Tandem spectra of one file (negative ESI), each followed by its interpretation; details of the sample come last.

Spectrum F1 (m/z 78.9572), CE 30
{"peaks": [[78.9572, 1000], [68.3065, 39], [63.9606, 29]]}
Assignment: Likely inorganic or metal-containing ion. A better scan would help confirm this. RT = 7.7 min

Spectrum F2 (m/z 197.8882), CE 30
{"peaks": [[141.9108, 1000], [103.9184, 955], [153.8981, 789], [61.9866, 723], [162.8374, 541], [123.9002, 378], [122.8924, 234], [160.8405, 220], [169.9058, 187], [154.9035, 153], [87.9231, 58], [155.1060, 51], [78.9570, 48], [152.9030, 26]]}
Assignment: Likely inorganic or metal-containing ion. The spectrum may be mixed. RT = 7.8 min

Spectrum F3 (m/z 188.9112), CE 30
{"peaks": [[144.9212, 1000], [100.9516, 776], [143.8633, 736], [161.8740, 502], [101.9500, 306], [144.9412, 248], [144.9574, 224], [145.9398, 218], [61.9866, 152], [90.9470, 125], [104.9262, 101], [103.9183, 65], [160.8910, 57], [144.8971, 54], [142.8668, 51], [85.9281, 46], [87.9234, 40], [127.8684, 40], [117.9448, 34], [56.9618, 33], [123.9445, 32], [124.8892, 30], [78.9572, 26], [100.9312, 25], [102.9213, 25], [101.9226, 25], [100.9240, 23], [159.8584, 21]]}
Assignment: Likely inorganic or metal-containing ion. The spectrum may be mixed. RT = 7.8 min

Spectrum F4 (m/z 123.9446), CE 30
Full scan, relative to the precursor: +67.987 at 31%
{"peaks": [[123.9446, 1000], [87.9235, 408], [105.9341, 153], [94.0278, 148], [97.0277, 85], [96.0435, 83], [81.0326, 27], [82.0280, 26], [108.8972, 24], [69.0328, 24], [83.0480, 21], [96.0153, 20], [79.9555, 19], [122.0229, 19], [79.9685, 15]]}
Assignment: Mass differences fit H2O to 105.9341, 2 H2O to 87.9235. RT = 7.9 min

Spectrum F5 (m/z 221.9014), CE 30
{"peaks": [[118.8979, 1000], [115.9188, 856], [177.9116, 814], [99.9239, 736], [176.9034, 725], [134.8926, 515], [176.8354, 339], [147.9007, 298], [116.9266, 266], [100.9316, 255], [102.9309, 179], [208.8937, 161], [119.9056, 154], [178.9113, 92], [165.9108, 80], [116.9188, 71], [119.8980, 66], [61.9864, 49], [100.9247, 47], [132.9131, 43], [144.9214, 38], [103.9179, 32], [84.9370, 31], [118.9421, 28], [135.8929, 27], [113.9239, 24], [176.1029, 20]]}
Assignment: Likely inorganic or metal-containing ion. RT = 7.9 min

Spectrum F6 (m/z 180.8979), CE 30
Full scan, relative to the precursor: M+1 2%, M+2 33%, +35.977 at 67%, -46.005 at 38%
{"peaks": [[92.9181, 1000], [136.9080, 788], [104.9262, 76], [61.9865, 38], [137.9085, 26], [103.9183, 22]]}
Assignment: Likely inorganic or metal-containing ion. RT = 7.9 min

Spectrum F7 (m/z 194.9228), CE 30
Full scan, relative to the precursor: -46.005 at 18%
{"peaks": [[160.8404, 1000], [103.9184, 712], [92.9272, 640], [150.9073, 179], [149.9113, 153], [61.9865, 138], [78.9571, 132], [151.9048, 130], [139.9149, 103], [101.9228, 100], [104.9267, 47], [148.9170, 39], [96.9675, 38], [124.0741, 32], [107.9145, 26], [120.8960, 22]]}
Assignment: Likely inorganic or metal-containing ion. RT = 7.9 min

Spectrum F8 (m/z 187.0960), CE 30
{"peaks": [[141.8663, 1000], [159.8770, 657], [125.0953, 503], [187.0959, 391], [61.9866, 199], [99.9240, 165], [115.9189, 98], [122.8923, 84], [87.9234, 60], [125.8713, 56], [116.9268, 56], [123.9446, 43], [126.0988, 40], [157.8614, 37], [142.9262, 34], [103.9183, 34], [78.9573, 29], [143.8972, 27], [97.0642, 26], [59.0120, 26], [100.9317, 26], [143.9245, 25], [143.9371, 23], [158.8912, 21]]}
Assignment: Best ion formula, uncertain: C9H15O4-. Some main peaks are unassigned, so the spectrum may be mixed. The spectrum may be mixed. RT = 7.9 min

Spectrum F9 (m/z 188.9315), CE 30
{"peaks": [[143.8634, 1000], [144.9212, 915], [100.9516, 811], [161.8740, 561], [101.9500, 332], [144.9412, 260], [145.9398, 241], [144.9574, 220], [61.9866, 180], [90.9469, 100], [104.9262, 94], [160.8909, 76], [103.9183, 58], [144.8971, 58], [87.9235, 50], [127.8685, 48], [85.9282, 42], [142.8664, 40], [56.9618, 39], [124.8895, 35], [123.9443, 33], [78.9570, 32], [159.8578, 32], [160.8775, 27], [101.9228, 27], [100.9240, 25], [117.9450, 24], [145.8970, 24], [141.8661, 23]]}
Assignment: Likely inorganic or metal-containing ion. The spectrum may be mixed. RT = 8.0 min

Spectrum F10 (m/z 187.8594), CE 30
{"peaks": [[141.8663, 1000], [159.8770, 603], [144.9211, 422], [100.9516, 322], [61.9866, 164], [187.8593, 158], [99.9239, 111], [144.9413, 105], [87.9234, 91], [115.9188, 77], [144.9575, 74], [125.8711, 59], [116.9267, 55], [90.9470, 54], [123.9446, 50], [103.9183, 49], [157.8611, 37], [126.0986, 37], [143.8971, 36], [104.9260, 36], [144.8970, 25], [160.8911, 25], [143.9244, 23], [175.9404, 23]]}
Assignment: Likely inorganic or metal-containing ion. The spectrum may be mixed. RT = 8.0 min

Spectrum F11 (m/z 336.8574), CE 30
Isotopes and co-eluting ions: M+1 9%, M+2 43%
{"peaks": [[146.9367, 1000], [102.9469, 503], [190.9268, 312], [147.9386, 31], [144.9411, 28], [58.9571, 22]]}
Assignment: Likely inorganic or metal-containing ion. RT = 8.0 min

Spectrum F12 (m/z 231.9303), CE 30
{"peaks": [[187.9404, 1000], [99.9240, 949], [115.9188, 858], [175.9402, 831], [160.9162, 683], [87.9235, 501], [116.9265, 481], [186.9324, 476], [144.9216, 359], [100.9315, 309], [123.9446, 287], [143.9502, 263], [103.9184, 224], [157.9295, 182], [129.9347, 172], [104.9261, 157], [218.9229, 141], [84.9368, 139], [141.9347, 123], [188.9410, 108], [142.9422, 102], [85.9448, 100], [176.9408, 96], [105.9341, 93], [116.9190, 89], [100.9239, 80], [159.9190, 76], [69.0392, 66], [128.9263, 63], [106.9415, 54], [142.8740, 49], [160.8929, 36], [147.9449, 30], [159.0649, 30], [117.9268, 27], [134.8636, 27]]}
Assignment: Likely inorganic or metal-containing ion. RT = 8.1 min

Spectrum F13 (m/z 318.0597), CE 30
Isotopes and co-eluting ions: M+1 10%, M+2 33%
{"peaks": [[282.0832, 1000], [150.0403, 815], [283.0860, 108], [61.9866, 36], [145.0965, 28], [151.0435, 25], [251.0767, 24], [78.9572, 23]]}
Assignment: Likely Guanosine, Nc1nc2c(ncn2C2OC(CO)C(O)C2O)c(=O)[nH]1 (C10H13N5O5, [M+Cl]-). Class: Purine nucleosides. RT = 8.2 min.
Chance of each structure for C10H13N5O5 [M+Cl]-: Guanosine, Nc1nc2c(ncn2C2OC(CO)C(O)C2O)c(=O)[nH]1 (0.73); 9-pentofuranosyl-9H-purin-6-amine 1-oxide, N=c1c2ncn(C3OC(CO)C(O)C3O)c2ncn1O (0.05); Crotonoside, Nc1nc(O)nc2c1ncn2C1OC(CO)C(O)C1O (0.04); something else (0.18)
Peaks: 282.0832 = C10H12N5O5- (HCl lost)

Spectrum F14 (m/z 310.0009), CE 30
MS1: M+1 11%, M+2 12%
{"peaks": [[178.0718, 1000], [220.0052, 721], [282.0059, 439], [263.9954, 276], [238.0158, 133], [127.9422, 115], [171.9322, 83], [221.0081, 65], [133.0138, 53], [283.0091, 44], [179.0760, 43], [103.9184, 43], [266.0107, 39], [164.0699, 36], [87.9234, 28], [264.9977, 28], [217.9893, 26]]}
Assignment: Mass differences fit CO to 282.0059, CH2O2 to 263.9954. RT = 8.2 min

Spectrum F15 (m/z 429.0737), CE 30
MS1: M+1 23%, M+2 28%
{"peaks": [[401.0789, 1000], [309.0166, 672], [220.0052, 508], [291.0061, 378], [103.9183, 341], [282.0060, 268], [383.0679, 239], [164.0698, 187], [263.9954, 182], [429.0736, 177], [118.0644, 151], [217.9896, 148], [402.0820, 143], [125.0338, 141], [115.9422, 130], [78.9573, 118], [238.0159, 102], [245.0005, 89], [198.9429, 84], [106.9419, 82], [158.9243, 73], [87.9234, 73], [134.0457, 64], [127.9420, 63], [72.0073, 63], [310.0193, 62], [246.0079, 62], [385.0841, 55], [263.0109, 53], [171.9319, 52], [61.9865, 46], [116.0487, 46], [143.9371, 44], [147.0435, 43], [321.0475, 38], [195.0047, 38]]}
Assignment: Mass differences fit CO to 401.0789, CH2O2 to 383.0679. RT = 8.2 min

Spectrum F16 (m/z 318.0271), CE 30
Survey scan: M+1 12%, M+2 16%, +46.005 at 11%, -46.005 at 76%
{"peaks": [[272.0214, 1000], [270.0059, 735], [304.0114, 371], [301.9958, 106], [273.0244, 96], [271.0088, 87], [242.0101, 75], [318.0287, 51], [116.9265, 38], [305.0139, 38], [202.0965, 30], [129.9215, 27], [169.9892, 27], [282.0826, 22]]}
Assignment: Likely inorganic or metal-containing ion. A better scan would help confirm this. RT = 8.3 min

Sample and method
Species: Homo sapiens
Preparation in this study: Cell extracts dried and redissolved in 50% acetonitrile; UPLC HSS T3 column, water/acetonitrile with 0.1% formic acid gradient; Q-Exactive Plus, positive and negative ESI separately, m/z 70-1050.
Run details: strain: RKO; genotype: SIRT3 knockdown (shSIRT3); time: 72 h pyruvate deprivation; method: negative mode, HSS T3 reversed phase; material: colorectal cancer cells; treatment: nicotinamide 10 mM for 6 h, then pyruvate deprivation
Project: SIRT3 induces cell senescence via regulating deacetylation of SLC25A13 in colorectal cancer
